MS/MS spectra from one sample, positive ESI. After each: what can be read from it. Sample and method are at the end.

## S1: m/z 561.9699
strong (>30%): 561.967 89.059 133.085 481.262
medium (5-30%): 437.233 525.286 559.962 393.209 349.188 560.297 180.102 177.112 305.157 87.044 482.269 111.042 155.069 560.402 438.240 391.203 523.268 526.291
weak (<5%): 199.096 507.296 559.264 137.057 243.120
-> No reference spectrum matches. Formula: undetermined. Fragments with one fitting formula: 133.085 C6H13O3+, 89.059 C4H9O2+, 87.044 C4H7O2+. Observed at 4.2 min.

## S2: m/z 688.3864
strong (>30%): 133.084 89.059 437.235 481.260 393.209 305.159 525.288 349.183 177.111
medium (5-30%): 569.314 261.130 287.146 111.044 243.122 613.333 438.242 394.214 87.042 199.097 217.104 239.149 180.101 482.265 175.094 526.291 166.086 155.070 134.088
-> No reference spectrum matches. Formula: undetermined. Fragments with one fitting formula: 155.070 C8H11O3+, 89.059 C4H9O2+. Observed at 4.0 min.

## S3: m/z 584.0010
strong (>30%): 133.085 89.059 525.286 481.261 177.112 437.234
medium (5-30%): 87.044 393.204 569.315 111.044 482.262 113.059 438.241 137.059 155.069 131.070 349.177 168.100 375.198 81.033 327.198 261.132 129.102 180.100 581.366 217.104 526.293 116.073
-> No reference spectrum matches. Formula: undetermined. Fragments with one fitting formula: 137.059 C8H9O2+, 133.085 C6H13O3+, 131.070 C6H11O3+, 113.059 C6H9O2+, 111.044 C6H7O2+, 89.059 C4H9O2+, 87.044 C4H7O2+. Observed at 4.2 min.

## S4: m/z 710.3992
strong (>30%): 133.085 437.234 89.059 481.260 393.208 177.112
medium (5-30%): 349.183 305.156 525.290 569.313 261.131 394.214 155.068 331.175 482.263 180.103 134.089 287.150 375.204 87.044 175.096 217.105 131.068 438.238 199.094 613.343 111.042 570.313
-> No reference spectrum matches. Formula: undetermined. Fragments with one fitting formula: 133.085 C6H13O3+, 89.059 C4H9O2+, 87.044 C4H7O2+. Observed at 4.0 min.

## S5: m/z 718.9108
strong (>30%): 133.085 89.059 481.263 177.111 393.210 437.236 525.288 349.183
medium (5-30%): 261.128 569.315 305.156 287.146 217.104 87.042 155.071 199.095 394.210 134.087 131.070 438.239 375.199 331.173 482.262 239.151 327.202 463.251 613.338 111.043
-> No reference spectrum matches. Formula: undetermined. Fragments with one fitting formula: 133.085 C6H13O3+, 131.070 C6H11O3+, 89.059 C4H9O2+. Observed at 4.0 min.

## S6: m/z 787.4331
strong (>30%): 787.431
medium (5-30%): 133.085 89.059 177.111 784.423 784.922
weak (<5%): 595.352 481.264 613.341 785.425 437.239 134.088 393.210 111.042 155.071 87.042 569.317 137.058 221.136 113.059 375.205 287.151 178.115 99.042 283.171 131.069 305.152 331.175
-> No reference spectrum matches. Formula: undetermined. Fragments with one fitting formula: 133.085 C6H13O3+, 113.059 C6H9O2+, 89.059 C4H9O2+. Observed at 4.1 min.

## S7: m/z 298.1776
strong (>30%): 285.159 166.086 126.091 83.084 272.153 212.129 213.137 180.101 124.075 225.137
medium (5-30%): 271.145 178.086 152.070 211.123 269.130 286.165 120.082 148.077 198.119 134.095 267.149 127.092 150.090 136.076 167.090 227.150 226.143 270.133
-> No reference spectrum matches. Formula: undetermined. Fragments with one fitting formula: 152.070 C8H10NO2+, 134.095 C9H12N+, 126.091 C7H12NO+, 124.075 C7H10NO+. Observed at 4.1 min.

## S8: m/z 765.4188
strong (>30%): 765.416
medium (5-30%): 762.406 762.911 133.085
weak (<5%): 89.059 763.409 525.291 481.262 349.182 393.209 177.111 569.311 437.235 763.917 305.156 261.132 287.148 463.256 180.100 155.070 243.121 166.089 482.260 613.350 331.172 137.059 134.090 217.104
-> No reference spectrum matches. Formula: undetermined. Fragments with one fitting formula: 137.059 C8H9O2+, 89.059 C4H9O2+. Observed at 4.1 min.

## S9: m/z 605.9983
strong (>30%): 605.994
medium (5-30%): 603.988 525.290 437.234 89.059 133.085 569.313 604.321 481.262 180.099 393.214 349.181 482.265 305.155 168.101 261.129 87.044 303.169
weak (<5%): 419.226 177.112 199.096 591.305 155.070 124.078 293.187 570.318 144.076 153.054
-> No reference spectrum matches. Formula: undetermined. Fragments with one fitting formula: 155.070 C8H11O3+, 144.076 C5H10N3O2+, 133.085 C6H13O3+, 89.059 C4H9O2+, 87.044 C4H7O2+. Observed at 4.2 min.

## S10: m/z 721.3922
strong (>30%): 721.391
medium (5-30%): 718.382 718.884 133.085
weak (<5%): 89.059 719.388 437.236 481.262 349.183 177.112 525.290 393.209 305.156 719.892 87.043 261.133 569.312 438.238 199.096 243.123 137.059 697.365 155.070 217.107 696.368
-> Ion formula probably C43H53N4O6+. This scan alone may not settle the call. Observed at 4.0 min.

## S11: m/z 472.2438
strong (>30%): 347.159 [C18H23N2O5+] 287.139 472.244 180.102 [C10H14NO2+] 345.146 [C23H21O3+] 269.131 412.220 [C23H30N3O4+ (loss of C2H4O2)]
medium (5-30%): 348.161 330.139 329.147 [C18H21N2O4+] 288.141 168.101 [C9H14NO2+] 346.149 166.086 [C9H12NO2+] 126.091 [C7H12NO+] 454.237 302.139 273.121 [C15H17N2O3+] 169.103 83.083 241.130 413.228 199.123 214.126 349.171 272.114 344.174 [C22H22N3O+] 165.064 [C8H9N2O2+]
-> Ion C25H34N3O6+, likely [M+H]+ of C25H33N3O6; structure open. Class: Tetrapyrroles and derivatives. Observed at 4.3 min.

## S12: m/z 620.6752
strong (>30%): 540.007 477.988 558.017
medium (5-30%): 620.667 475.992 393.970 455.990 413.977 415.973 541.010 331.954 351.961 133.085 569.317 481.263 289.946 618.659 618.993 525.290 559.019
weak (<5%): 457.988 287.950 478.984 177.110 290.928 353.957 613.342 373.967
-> Reads as inorganic or metal-containing ion. This scan alone may not settle the call. Observed at 4.3 min.

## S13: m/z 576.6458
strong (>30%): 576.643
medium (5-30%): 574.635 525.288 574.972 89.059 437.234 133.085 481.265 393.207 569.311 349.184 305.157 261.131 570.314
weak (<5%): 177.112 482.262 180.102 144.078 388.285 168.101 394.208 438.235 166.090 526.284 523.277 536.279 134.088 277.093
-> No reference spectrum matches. Formula: undetermined. Fragments with one fitting formula: 168.101 C9H14NO2+, 133.085 C6H13O3+, 89.059 C4H9O2+. Observed at 4.2 min.

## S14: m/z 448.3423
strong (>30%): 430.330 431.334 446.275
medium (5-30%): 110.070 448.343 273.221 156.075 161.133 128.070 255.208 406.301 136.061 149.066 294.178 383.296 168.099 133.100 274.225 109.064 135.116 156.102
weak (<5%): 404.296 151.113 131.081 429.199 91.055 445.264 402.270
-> Ion formula probably C27H46NO4+. Observed at 4.3 min.

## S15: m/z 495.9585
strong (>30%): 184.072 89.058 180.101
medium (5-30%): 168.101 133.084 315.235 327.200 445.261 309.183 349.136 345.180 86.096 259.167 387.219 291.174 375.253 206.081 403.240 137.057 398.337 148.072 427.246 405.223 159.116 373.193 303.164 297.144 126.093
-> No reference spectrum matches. Formula: undetermined. Fragments with one fitting formula: 159.116 C12H15+, 86.096 C5H12N+. Observed at 4.1 min.

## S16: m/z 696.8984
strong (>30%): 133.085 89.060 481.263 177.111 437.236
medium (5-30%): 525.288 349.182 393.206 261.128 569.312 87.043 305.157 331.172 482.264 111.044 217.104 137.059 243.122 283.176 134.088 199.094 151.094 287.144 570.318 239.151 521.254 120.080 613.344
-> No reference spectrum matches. Formula: undetermined. Fragments with one fitting formula: 120.080 C8H10N+, 111.044 C6H7O2+, 89.060 C4H9O2+, 87.043 C4H7O2+. Observed at 4.0 min.

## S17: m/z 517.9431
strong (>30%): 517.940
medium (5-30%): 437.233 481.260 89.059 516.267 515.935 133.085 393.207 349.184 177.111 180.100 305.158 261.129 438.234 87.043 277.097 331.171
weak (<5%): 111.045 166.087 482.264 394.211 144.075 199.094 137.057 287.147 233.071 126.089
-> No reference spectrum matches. Formula: undetermined. Fragments with one fitting formula: 89.059 C4H9O2+, 87.043 C4H7O2+. Observed at 4.1 min.

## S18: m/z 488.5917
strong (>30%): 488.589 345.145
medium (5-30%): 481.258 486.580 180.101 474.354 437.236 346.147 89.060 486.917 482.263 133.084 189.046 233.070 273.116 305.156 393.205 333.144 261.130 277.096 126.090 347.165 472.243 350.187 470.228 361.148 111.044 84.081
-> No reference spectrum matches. Formula: undetermined. Fragments with one fitting formula: 111.044 C6H7O2+, 89.060 C4H9O2+. Observed at 4.0 min.

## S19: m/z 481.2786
strong (>30%): 445.257 [C26H37O6+ (loss of 2 H2O)] 307.168 325.180 227.143 343.189 409.236 [C26H33O4+ (loss of H8O4)] 265.158 427.245 [C26H35O5+ (loss of 3 H2O)] 367.190 [C23H27O4+] 161.096 [C11H13O+] 283.167 349.179 [C23H25O3+] 385.234 [C24H33O4+ (loss of C2H8O4)]
medium (5-30%): 175.075 [C11H11O2+] 339.196 191.105 [C12H15O2+] 381.241 [C25H33O3+] 185.133 297.184 279.175 177.089 [C11H13O2+] 326.184 215.104 [C14H15O2+] 211.110 [C15H15O+] 189.091 133.086 [C6H13O3+] 245.151 391.227
-> Ion formula probably C26H41O8+. This scan alone may not settle the call. Observed at 4.0 min.

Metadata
Sample origin: Homo sapiens
Mass spectrometer: maXis
Preparation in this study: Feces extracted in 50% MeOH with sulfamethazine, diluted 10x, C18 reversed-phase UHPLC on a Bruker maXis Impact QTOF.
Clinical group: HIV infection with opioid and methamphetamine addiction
Method: C18 RP-UHPLC, Bruker maXis Impact
Material: feces
Treatment: no buffer
Extract: 50% methanol
Dataset: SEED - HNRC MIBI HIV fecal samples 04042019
